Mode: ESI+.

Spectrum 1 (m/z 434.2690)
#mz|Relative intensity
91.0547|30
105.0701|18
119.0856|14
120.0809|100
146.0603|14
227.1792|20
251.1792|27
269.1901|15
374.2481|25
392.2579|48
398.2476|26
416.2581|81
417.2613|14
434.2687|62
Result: Small ions: 120.0809 C8H10N+, 119.0856 C9H11+, 105.0701 C8H9+, 91.0547 C7H7+. Often a marker: 120.0809 (phenylalanine immonium), 91.0547 (benzyl or tropylium); isomers are possible. tR 276 s.

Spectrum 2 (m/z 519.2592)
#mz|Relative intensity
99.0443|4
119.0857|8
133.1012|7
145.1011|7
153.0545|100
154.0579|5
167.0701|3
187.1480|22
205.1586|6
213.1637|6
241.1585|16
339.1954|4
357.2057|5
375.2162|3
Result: Small ions: 145.1011 C11H13+, 133.1012 C10H13+, 119.0857 C9H11+. tR 277 s.

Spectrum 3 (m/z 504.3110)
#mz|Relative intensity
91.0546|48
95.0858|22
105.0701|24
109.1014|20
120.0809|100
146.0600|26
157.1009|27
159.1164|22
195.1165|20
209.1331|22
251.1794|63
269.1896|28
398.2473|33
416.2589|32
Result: Small ions: 157.1009 C12H13+, 120.0809 C8H10N+, 105.0701 C8H9+, 95.0858 C7H11+, 91.0546 C7H7+. Often a marker: 120.0809 (phenylalanine immonium), 91.0546 (benzyl or tropylium); isomers are possible. tR 277 s.

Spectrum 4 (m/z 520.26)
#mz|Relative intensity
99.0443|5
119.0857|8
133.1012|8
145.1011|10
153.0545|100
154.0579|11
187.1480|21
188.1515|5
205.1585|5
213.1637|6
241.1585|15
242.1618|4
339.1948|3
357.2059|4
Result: Small ions: 145.1011 C11H13+, 133.1012 C10H13+, 119.0857 C9H11+. tR 277 s.

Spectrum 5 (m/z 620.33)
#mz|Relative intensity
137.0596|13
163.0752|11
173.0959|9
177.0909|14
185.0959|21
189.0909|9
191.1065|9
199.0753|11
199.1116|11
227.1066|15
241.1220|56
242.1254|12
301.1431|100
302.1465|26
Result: No confident match or formula. tR 281 s.

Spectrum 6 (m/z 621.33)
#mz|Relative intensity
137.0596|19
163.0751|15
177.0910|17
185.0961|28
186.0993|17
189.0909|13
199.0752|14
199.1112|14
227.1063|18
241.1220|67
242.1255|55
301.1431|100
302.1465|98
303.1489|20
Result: Unassigned. tR 282 s.

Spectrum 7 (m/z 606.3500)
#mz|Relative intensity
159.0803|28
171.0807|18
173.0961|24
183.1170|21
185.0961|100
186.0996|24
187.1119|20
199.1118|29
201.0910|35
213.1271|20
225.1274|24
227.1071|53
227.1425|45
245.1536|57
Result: Not annotated. tR 286 s.

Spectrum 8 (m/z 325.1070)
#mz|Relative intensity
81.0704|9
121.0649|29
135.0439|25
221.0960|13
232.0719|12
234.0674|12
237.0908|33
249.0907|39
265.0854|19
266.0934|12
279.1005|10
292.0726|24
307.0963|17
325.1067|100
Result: Small ions: 81.0704 C6H9+. tR 292 s.

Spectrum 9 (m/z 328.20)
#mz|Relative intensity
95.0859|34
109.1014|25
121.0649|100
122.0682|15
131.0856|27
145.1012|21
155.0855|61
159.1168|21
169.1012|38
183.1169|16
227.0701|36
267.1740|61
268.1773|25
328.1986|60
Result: Best ion formula, uncertain: C21H27O3+. What was isolated is the M+1 isotope of that ion. tR 292 s.

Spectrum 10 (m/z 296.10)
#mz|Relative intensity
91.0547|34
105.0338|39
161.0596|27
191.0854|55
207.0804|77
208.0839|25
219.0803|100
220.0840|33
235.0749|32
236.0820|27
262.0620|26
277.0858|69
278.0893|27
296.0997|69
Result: Best ion formula, uncertain: C18H15O4+. What was isolated is the M+1 isotope of that ion. tR 294 s.

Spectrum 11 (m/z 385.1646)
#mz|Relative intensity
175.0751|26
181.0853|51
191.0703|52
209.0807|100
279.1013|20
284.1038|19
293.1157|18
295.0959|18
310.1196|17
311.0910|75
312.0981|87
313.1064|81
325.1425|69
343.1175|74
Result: Not annotated. tR 299 s.

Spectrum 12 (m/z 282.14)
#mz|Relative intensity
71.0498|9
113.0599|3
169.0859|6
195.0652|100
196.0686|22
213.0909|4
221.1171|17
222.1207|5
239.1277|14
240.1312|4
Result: Best ion formula, uncertain: C15H21O5+. What was isolated is the M+1 isotope of that ion. tR 306 s.

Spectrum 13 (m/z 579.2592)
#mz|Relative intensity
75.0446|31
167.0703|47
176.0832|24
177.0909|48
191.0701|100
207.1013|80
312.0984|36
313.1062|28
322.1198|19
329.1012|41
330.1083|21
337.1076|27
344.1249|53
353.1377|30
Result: Small ions: 75.0446 C3H7O2+. tR 317 s.

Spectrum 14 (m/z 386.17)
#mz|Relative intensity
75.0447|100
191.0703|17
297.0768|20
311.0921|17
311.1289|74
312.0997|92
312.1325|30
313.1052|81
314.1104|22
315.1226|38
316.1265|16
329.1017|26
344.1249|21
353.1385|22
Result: Best ion formula, uncertain: C22H25O6+. What was isolated is the M+1 isotope of that ion. tR 319 s.

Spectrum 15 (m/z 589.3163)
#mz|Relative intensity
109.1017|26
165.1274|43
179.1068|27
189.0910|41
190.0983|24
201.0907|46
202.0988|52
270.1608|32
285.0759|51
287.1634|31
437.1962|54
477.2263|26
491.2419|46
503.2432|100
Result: Small ions: 109.1017 C8H13+. tR 325 s.

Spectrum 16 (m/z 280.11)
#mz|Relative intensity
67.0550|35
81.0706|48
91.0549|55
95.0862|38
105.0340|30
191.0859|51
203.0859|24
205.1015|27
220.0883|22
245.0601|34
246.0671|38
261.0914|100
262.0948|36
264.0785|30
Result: Small ions: 95.0862 C7H11+, 91.0549 C7H7+, 81.0706 C6H9+, 67.0550 C5H7+. Often a marker: 91.0549 (benzyl or tropylium); isomers are possible. tR 328 s.

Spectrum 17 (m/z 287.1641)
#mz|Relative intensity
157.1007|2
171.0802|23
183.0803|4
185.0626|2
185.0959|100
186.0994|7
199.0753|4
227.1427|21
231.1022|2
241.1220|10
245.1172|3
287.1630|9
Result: No confident match or formula. tR 330 s.

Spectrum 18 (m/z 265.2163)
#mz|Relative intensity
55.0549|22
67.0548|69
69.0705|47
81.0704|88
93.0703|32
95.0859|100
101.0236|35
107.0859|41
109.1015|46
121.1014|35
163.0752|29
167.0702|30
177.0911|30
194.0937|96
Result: Small ions: 109.1015 C8H13+, 95.0859 C7H11+, 81.0704 C6H9+, 69.0705 C5H9+, 67.0548 C5H7+. tR 332 s.

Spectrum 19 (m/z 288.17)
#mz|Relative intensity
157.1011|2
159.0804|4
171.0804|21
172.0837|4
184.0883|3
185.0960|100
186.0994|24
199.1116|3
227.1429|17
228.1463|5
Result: Unknown. tR 333 s.

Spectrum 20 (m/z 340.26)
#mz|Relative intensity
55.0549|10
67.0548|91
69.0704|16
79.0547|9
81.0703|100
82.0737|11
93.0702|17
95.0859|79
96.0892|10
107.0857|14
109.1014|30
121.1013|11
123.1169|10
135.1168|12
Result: Small ions: 109.1014 C8H13+, 95.0859 C7H11+, 93.0702 C7H9+, 81.0703 C6H9+, 67.0548 C5H7+. tR 334 s.

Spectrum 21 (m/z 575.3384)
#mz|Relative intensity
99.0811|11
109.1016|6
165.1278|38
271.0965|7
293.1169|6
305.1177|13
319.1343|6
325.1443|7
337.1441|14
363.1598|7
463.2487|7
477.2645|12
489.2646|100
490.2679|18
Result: Small ions: 109.1016 C8H13+, 99.0811 C6H11O+. tR 336 s.

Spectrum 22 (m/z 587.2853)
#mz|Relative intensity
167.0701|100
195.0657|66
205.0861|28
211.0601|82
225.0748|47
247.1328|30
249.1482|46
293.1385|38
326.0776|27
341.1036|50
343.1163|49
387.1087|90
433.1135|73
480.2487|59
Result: Unassigned. tR 337 s.

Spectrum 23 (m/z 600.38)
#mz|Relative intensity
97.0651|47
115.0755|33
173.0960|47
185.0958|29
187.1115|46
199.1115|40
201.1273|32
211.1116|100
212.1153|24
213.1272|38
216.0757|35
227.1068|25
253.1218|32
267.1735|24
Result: Unassigned. tR 337 s.

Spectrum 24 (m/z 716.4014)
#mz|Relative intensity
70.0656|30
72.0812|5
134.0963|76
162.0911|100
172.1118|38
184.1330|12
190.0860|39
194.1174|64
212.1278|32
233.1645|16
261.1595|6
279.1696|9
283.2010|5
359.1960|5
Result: Small ions: 134.0963 C9H12N+, 72.0812 C4H10N+, 70.0656 C4H8N+. Often a marker: 70.0656 (proline immonium); isomers are possible. tR 338 s.

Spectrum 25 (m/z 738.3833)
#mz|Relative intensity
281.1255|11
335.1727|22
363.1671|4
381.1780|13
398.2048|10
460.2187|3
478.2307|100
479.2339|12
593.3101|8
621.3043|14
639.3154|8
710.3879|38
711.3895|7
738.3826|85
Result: Unassigned. tR 338 s.

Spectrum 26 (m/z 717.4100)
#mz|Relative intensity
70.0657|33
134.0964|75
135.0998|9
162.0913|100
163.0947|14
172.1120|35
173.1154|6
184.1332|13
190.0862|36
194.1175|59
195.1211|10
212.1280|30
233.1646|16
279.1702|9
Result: Best ion formula, uncertain: C40H54N5O7+. What was isolated is the M+1 isotope of that ion. tR 338 s.

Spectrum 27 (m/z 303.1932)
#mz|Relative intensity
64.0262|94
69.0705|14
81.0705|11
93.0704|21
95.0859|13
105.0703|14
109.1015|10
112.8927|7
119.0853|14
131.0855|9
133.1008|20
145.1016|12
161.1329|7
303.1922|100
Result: Small ions: 133.1008 C10H13+, 119.0853 C9H11+, 105.0703 C8H9+, 93.0704 C7H9+, 69.0705 C5H9+. tR 339 s.

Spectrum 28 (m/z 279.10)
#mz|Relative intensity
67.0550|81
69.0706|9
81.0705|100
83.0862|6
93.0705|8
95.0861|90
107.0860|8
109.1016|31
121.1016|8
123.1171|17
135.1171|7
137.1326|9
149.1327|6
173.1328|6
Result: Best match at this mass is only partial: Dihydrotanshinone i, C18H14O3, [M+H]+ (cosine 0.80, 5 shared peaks). Small ions: 123.1171 C9H15+, 109.1016 C8H13+, 95.0861 C7H11+, 81.0705 C6H9+, 67.0550 C5H7+. tR 341 s.

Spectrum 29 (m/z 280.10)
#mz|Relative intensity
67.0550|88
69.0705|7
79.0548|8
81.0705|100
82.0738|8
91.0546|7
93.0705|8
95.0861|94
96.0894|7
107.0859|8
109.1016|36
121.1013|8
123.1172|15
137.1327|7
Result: Small ions: 123.1172 C9H15+, 109.1016 C8H13+, 95.0861 C7H11+, 81.0705 C6H9+, 67.0550 C5H7+. tR 341 s.

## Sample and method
Sample origin: Euphorbiaceae
Mass spectrometer: Q-Exactive Plus
Preparation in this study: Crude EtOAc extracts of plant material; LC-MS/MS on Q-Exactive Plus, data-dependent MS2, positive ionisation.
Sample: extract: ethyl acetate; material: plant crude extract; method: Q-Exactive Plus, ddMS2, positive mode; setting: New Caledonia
Study: New Caledonian Euphorbiaceae part2
Repository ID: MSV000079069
